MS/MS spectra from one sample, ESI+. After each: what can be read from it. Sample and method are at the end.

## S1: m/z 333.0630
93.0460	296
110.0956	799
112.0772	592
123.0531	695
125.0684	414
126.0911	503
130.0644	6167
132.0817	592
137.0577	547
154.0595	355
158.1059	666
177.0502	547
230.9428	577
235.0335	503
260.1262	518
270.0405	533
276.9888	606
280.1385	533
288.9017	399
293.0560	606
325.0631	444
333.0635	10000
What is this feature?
[M+Na]+ of C12H14N4O4S; best candidate, uncertain: Sulfadimethoxine, COc1cc(NS(=O)(=O)c2ccc(N)cc2)nc(OC)n1. Class: Benzene and substituted derivatives. Another ion of the same compound would help confirm this. Confidence 0.52. It comes off at 3.4 min.
Annotated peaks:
110.0956 C7H12N+
123.0531 C4H8N2NaO+
125.0684 C4H10N2NaO+
126.0911 C7H12NO+
130.0644 C9H8N+
132.0817 C9H10N+
137.0577 C6H10NaO2+
154.0595 C4H9N3NaO2+
293.0560 C11H14N2NaO4S+ loss of CN2
333.0635 C12H14N4NaO4S+ precursor

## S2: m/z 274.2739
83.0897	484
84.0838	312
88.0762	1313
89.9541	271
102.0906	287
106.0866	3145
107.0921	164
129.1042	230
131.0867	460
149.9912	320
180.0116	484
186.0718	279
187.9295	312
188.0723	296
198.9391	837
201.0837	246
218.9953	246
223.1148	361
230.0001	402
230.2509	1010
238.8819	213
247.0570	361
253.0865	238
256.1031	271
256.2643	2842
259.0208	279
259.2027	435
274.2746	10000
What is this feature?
Tentatively Lauryldiethanolamine, CCCCCCCCCCCCN(CCO)CCO or a related isomer (C16H35NO2, [M+H]+). Class: Organonitrogen compounds. Confidence 0.58. It comes off at 4.4 min.
Annotated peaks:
88.0762 C4H10NO+
102.0906 C5H12NO+
106.0866 C4H12NO2+
256.2643 C16H34NO+ loss of H2O
274.2746 C16H36NO2+ precursor
Candidates, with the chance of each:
Lauryldiethanolamine, CCCCCCCCCCCCN(CCO)CCO as [M+H]+: 58%
Palmitic acid, CCCCCCCCCCCCCCCC(=O)O as [M+NH4]+: 12%
not listed: 30%

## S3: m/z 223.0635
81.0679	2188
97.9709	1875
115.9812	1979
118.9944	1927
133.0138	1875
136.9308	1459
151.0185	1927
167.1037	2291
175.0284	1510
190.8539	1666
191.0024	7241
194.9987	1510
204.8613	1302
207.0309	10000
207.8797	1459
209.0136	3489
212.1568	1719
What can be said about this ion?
Best ion formula, uncertain: C9H19S3+. This scan alone may not settle the call. Much of the strong signal is not assigned to this ion. It comes off at 4.5 min.

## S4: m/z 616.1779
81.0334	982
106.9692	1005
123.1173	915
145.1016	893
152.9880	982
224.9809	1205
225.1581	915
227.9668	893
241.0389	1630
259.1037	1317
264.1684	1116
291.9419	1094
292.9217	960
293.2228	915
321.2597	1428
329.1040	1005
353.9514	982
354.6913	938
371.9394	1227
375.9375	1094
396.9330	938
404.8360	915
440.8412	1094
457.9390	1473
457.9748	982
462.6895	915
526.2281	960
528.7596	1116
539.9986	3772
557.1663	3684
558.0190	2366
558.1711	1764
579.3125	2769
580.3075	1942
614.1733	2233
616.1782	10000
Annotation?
Low-mass fragments fit 145.1016 C11H13+, 123.1173 C9H15+, 81.0334 C5H5O+. It comes off at 4.3 min.

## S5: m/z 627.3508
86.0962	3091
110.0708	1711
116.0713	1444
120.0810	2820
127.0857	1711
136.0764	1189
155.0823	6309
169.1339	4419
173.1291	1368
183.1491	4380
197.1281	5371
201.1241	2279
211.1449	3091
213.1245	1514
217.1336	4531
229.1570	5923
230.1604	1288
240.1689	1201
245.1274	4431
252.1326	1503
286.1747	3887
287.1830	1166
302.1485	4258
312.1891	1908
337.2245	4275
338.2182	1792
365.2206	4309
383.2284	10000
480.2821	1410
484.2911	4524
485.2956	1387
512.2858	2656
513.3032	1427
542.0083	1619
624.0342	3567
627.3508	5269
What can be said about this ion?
Ion C32H47N6O7+, likely [M+H]+ of C32H46N6O7; structure open. Confidence 0.78. It comes off at 2.7 min.
Annotated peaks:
86.0962 C5H12N+
110.0708 C5H8N3+
116.0713 C5H10NO2+
120.0810 C8H10N+
136.0764 C8H10NO+
155.0823 C7H11N2O2+
169.1339 C9H17N2O+
173.1291 C8H17N2O2+
183.1491 C10H19N2O+
197.1281 C10H17N2O2+
201.1241 C9H17N2O3+
211.1449 C11H19N2O2+
213.1245 C10H17N2O3+
217.1336 C13H17N2O+
229.1570 C14H19N3+•
240.1689 C10H20N6O+•
245.1274 C12H15N5O+•
286.1747 C11H22N6O3+•
287.1830 C11H23N6O3+
337.2245 C17H29N4O3+
383.2284 C18H31N4O5+
480.2821 C23H38N5O6+
484.2911 C26H38N5O4+
512.2858 C27H38N5O5+
513.3032 C23H41N6O7+
627.3508 C32H47N6O7+ precursor
Candidates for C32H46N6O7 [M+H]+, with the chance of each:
Isoleucine, L-prolyl-phenylalanyl-prolylglycyl-prolyl-, CCC(C)C(NC(=O)C1CCCN1C(=O)CNC(=O)C1CCCN1C(=O)C(Cc1ccccc1)NC(=O)C1CCCN1)C(=O)O: 44%
not listed: 56%

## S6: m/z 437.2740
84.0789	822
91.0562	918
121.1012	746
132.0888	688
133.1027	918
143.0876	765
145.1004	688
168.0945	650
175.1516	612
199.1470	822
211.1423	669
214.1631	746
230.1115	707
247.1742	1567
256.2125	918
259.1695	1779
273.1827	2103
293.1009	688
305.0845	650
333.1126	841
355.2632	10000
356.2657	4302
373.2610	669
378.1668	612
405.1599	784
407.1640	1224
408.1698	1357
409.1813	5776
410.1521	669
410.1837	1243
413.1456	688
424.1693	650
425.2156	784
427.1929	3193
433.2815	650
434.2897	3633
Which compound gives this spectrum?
Best ion formula, uncertain: C25H41O4S+. This scan alone may not settle the call. Much of the strong signal is not assigned to this ion. It comes off at 4.9 min.

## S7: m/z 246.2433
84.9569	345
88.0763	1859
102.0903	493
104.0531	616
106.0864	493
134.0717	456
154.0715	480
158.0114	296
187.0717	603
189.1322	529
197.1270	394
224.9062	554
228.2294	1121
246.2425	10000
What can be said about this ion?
Ion formula C14H32NO2+; adduct and structure open. It comes off at 3.6 min.

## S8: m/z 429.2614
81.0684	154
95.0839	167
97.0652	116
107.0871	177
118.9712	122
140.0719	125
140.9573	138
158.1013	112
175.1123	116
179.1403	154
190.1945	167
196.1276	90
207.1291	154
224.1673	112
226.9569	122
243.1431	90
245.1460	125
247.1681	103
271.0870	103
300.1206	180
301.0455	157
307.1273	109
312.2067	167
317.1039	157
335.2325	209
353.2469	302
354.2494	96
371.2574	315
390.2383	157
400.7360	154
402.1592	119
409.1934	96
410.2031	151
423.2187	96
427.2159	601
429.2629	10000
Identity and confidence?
Best ion formula, uncertain: C24H38NaO5+. It comes off at 4.4 min.

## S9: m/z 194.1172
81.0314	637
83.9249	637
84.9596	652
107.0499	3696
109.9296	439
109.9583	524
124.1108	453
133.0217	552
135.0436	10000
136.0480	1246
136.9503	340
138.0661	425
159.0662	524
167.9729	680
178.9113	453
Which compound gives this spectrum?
Ion formula C11H16NO2+; adduct and structure open. This scan alone may not settle the call. Confidence 0.95. It comes off at 4.2 min.
Annotated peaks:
107.0499 C7H7O+ loss of C4H9NO
135.0436 C8H7O2+ loss of C3H9N
Candidates, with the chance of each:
(4-carboxyphenyl)methyl-trimethylazanium, C[N+](C)(C)Cc1ccc(C(=O)O)cc1 as [M]+: 11%
2-phenyl-2-(trimethylazaniumyl)acetate, C[N+](C)(C)C(C(=O)[O-])c1ccccc1 as [M+H]+: 3%
C[N+](C)(C)CC(=O)c1ccc(O)cc1 as [M]+ (in silico): 3%
not listed: 83%

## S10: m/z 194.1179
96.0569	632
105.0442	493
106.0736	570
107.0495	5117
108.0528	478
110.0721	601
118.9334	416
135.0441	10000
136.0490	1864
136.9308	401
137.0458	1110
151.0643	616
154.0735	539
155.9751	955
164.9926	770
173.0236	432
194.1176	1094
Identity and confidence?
Ion formula C11H16NO2+; adduct and structure open. This scan alone may not settle the call. Confidence 0.97. It comes off at 4.6 min.
Annotated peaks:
107.0495 C7H7O+ loss of C4H9NO
135.0441 C8H7O2+ loss of C3H9N
194.1176 C11H16NO2+ precursor

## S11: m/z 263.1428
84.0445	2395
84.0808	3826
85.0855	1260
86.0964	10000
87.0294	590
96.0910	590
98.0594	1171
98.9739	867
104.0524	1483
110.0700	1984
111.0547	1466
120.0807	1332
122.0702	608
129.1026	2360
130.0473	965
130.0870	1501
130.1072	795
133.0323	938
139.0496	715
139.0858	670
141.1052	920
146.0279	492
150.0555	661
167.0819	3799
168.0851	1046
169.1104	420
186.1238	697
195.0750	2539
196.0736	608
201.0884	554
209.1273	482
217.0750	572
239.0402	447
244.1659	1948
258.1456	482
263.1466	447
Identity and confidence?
Tentatively Leu-met, CSCCC(NC(=O)C(N)CC(C)C)C(=O)O or a related isomer (C11H22N2O3S, [M+H]+). Class: Carboxylic acids and derivatives. Confidence 0.59. It comes off at 2.2 min.
Annotated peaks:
84.0445 C4H6NO+
84.0808 C5H10N+
86.0964 C5H12N+
98.0594 C5H8NO+
104.0524 C4H10NS+
111.0547 C5H7N2O+
120.0807 C8H10N+
129.1026 C6H13N2O+
130.0870 C6H12NO2+
133.0323 C5H9O2S+
139.0496 C6H7N2O2+
139.0858 C7H11N2O+
146.0279 C5H8NO2S+
167.0819 C8H11N2O2+ loss of C3H12OS
Candidates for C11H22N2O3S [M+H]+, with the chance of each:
H-Ile-Met-OH, CCC(C)C(N)C(=O)NC(CCSC)C(=O)O: 15%
methionylisoleucine, CCC(C)C(NC(=O)C(N)CCSC)C(=O)O: 5%
Leu-met, CSCCC(NC(=O)C(N)CC(C)C)C(=O)O: 4%
CCCCC(N)C(=O)NC(CCSC)C(=O)O: 3%
not listed: 73%

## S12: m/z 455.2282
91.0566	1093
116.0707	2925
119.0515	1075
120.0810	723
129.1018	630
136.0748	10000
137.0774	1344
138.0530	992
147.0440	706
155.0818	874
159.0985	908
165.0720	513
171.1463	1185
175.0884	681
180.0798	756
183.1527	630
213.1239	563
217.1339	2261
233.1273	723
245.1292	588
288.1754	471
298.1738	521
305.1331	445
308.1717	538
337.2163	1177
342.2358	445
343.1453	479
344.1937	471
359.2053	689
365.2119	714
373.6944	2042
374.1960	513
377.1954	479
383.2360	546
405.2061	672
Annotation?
Low-mass fragments fit 155.0818 C7H11N2O2+, 120.0810 C8H10N+, 116.0707 C5H10NO2+. It comes off at 3.0 min.

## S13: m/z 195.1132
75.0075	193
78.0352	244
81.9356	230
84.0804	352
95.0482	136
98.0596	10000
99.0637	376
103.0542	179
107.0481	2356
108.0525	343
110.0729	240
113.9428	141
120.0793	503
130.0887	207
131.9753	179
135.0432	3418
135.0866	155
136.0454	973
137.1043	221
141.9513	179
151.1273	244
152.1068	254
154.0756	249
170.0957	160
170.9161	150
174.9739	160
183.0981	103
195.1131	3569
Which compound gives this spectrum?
Ion formula C10H15N2O2+; adduct and structure open. This scan alone may not settle the call. Confidence 0.96. It comes off at 2.2 min.
Annotated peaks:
98.0596 C5H8NO+ loss of C5H7NO
135.0432 C8H7O2+ loss of C2H8N2
195.1131 C10H15N2O2+ precursor

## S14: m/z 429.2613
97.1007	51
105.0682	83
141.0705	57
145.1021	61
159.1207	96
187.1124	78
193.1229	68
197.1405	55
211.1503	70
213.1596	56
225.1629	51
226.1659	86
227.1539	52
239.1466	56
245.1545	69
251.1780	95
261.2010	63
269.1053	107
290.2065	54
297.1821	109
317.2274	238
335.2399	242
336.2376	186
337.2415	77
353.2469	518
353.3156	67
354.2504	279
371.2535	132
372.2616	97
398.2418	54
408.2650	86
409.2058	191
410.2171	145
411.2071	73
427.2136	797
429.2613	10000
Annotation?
Best ion formula, uncertain: C24H38NaO5+. This scan alone may not settle the call. It comes off at 4.4 min.

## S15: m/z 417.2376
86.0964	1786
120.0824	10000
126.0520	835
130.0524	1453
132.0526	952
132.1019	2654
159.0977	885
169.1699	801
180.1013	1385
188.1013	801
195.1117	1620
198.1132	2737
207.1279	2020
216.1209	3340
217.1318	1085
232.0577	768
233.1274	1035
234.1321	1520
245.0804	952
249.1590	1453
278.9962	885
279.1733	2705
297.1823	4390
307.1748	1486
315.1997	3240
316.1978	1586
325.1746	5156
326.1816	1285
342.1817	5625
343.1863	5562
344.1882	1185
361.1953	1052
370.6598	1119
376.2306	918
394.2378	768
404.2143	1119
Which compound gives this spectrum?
Low-mass fragments fit 169.1699 C10H21N2+, 132.1019 C6H14NO2+, 86.0964 C5H12N+. It comes off at 3.1 min.

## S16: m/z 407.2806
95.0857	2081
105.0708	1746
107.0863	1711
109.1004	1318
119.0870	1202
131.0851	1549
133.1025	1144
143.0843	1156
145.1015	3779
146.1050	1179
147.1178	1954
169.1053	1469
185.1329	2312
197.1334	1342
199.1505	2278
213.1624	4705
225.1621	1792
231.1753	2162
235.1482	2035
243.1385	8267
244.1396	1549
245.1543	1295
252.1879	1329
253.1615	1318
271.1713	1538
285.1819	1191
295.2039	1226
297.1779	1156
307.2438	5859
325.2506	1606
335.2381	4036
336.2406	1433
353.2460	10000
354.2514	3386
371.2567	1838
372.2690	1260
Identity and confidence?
Ion formula C24H39O5+; adduct and structure open. This scan alone may not settle the call. It comes off at 4.5 min.

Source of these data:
Source: Clostridium cadaveris
Instrument: maXis
Preparation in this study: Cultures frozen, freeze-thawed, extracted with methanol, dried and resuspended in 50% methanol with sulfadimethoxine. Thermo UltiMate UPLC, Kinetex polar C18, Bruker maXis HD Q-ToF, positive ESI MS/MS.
Extract: methanol
Method: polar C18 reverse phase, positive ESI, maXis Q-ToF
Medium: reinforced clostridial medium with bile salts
Material: bacterial culture
Strain: Clostridium cadaveris CC88A
Time: 72 h anaerobic incubation
Study: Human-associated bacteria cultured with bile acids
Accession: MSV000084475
